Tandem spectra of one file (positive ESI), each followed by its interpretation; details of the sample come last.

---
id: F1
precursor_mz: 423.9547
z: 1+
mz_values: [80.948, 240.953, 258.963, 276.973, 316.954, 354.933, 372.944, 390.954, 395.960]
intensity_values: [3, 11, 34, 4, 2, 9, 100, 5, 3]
Reads as inorganic or metal-containing ion. (p = 0.80). Retention 0.6 min.

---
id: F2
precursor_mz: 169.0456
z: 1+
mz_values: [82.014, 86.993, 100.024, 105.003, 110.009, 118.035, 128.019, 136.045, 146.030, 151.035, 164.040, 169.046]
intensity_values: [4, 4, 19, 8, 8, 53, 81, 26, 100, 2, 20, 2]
Reads as magnesium adduct ion (MgC5H9N2O3+). (p = 0.93). Retention 0.6 min.

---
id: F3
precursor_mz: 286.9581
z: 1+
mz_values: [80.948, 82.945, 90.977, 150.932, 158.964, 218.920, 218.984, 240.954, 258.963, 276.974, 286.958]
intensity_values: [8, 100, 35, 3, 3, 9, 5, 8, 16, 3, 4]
Reads as inorganic or metal-containing ion. (p = 0.80). Retention 0.6 min.

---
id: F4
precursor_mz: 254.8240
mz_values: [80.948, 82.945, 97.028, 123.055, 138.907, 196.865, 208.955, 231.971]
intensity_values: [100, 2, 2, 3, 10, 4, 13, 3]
Reads as inorganic or metal-containing ion. (p = 0.80). Retention 0.7 min.

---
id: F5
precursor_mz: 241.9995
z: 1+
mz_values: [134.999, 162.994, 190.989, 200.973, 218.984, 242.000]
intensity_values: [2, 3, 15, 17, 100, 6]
Reads as inorganic or metal-containing ion. (p = 0.80). Retention 0.6 min.

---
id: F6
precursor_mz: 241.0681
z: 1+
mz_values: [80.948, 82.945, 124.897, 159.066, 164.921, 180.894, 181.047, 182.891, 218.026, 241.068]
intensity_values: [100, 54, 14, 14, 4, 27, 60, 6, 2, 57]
Ion formula C9H14NaO6+; adduct and structure open. Some main peaks are unassigned, so the spectrum may be mixed. Retention 0.6 min.

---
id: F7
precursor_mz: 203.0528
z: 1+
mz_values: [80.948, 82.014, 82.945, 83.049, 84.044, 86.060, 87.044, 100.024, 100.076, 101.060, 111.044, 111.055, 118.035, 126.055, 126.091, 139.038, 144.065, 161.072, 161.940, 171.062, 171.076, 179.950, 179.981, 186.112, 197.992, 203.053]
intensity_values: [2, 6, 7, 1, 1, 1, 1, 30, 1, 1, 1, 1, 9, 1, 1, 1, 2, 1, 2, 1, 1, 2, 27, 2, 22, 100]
Tentative composition C6H12NaO6+. This spectrum alone may not be enough to confirm it. Retention 0.7 min.

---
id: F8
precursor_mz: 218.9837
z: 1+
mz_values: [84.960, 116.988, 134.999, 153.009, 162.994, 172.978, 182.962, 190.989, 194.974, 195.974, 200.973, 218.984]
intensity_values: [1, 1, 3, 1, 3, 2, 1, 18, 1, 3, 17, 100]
Reads as inorganic or metal-containing ion. (p = 0.80). Retention 0.6 min.

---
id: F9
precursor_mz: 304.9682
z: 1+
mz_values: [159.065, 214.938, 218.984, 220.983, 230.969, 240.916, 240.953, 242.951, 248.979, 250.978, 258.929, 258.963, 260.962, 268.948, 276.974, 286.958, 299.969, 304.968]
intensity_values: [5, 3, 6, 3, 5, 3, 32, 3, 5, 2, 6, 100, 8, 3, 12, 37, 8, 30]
Reads as inorganic or metal-containing ion. (p = 0.80). Retention 0.6 min.

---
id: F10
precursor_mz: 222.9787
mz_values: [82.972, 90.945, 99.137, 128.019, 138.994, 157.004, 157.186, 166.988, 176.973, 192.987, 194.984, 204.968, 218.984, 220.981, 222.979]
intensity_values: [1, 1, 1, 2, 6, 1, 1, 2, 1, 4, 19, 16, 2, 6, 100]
Reads as inorganic or metal-containing ion. A better scan would help confirm this. (p = 0.78). Retention 0.6 min.

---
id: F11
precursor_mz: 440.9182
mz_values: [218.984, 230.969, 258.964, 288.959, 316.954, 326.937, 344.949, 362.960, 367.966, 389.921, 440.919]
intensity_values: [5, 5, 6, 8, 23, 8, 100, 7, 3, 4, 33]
Reads as inorganic or metal-containing ion. (p = 0.80). Retention 0.6 min.

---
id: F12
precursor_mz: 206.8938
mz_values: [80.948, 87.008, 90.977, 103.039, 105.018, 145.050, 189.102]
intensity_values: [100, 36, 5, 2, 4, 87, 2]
No annotation. Retention 0.6 min.

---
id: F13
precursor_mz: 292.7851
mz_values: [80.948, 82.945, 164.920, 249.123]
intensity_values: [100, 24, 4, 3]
Reads as inorganic or metal-containing ion. (p = 0.80). Retention 0.7 min.

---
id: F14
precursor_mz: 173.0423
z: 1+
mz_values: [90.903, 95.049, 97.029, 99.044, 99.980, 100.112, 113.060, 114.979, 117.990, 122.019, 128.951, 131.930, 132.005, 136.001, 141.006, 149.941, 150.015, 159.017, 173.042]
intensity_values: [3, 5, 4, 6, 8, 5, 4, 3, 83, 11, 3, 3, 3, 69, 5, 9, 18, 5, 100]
Fragments with one fitting formula: 99.044 C5H7O2+. Retention 0.7 min.

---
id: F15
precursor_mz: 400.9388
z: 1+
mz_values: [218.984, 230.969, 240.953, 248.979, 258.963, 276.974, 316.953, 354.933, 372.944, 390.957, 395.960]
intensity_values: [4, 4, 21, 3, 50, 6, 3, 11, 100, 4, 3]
Reads as inorganic or metal-containing ion. (p = 0.80). Retention 0.6 min.

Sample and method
Source given for the study: environmental samples
Acquired on: Q Exactive
Study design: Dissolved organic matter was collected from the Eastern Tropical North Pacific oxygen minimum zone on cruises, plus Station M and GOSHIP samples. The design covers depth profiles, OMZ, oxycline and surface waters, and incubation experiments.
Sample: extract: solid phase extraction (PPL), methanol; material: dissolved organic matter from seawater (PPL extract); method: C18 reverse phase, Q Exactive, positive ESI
Project: Lab ETNP 2017 and 2018
Keywords: DOM, marine metabolomes
